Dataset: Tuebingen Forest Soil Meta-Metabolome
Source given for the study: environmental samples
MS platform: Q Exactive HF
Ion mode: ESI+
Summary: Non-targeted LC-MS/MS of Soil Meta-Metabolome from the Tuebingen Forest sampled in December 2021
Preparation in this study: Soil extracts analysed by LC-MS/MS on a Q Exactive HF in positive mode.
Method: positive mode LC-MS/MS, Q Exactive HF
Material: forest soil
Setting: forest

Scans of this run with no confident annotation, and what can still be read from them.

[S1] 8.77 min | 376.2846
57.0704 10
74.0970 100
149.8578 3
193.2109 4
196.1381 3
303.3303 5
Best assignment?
Ion formula probably C23H38NO3+. Likely class: Steroids and steroid derivatives. Estimated probability 0.87.
Peaks:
  57.0704 C4H9+
  74.0970 C4H12N+

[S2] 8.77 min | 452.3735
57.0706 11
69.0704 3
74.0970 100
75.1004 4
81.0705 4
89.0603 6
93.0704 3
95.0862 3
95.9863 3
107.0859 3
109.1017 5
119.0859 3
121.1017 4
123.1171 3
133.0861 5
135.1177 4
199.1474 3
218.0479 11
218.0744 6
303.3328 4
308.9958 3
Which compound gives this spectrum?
Ion formula probably C27H50NO4+. Estimated probability 0.81.
Peaks:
  57.0706 C4H9+
  81.0705 C6H9+
  109.1017 C8H13+
  121.1017 C9H13+

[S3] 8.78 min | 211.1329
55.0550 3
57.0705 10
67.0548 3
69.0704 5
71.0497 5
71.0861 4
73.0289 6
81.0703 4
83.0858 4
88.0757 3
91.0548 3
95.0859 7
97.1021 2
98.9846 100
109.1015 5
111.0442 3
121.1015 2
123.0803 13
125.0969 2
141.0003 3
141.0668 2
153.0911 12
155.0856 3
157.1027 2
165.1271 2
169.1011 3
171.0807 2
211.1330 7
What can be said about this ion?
Composition C12H19O3+; not identified further. Much of the strong signal is not assigned to this ion.

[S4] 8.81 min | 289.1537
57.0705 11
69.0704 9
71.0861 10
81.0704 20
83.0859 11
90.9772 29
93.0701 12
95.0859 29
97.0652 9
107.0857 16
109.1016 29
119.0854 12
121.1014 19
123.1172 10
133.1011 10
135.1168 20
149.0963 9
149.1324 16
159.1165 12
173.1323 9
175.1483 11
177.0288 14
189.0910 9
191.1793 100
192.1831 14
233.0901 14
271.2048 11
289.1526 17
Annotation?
Likely formula C12H27O4P ([M+Na]+, ion C12H27NaO4P+). This ion alone may not settle the call. Estimated probability 0.79.
Peaks:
  57.0705 C4H9+
  69.0704 C5H9+
  71.0861 C5H11+
  81.0704 C6H9+
  83.0859 C6H11+
  93.0701 C7H9+ (loss of C5H18NaO4P)
  95.0859 C7H11+ (loss of C5H16NaO4P)
  97.0652 C6H9O+ (loss of C6H18NaO3P)
  107.0857 C8H11+ (loss of C4H16NaO4P)
  109.1016 C8H13+ (loss of C4H14NaO4P)
  119.0854 C9H11+ (loss of C3H16NaO4P)
  121.1014 C9H13+ (loss of C3H14NaO4P)
  123.1172 C9H15+ (loss of C3H12NaO4P)
  133.1011 C10H13+ (loss of C2H14NaO4P)
  135.1168 C10H15+ (loss of C2H12NaO4P)
  149.0963 C10H13O+ (loss of C2H14NaO3P)
  149.1324 C11H17+ (loss of CH10NaO4P)
  177.0288 C4H11NaO4P+ (loss of C8H16)
  289.1526 precursor

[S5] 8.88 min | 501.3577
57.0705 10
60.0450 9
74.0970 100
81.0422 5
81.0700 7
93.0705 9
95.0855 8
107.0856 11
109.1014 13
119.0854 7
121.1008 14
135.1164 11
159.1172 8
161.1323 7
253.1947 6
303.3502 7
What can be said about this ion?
Likely formula C31H48O5 ([M+H]+, ion C31H49O5+). Much of the strong signal is not assigned to this ion.

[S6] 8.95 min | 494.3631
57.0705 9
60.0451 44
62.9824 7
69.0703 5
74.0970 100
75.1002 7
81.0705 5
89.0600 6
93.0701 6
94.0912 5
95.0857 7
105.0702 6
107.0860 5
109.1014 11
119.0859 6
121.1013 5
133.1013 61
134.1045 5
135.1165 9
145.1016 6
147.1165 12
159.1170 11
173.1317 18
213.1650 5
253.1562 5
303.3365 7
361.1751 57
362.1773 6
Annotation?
Small ions: 159.1170 C12H15+, 147.1165 C11H15+, 145.1016 C11H13+, 133.1013 C10H13+, 119.0859 C9H11+, 109.1014 C8H13+, 107.0860 C8H11+, 105.0702 C8H9+, 95.0857 C7H11+, 93.0701 C7H9+, 89.0600 C4H9O2+, 74.0970 C4H12N+.

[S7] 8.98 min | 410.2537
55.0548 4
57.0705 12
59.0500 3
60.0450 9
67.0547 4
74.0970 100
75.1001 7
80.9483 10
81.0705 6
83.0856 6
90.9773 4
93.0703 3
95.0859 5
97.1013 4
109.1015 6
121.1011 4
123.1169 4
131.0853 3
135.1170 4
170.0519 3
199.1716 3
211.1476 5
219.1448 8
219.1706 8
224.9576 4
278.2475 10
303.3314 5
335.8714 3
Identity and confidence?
Ion formula probably C22H36NO6+. Estimated probability 0.61.
Peaks:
  55.0548 C4H7+
  57.0705 C4H9+
  60.0450 C2H6NO+
  67.0547 C5H7+
  74.0970 C4H12N+
  81.0705 C6H9+
  83.0856 C6H11+
  95.0859 C7H11+
  109.1015 C8H13+
  121.1011 C9H13+
  135.1170 C10H15+
  211.1476 C16H19+ (loss of C6H17NO6)
  278.2475 C18H32NO+ (loss of C4H4O5)

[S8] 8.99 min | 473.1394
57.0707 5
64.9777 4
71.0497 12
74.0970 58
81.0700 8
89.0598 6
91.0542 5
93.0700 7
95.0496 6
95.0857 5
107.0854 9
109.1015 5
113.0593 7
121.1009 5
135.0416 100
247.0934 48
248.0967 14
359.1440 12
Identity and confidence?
Small ions: 121.1009 C9H13+, 109.1015 C8H13+, 107.0854 C8H11+, 95.0857 C7H11+, 95.0496 C6H7O+, 93.0700 C7H9+, 89.0598 C4H9O2+, 81.0700 C6H9+, 74.0970 C4H12N+, 71.0497 C4H7O+.
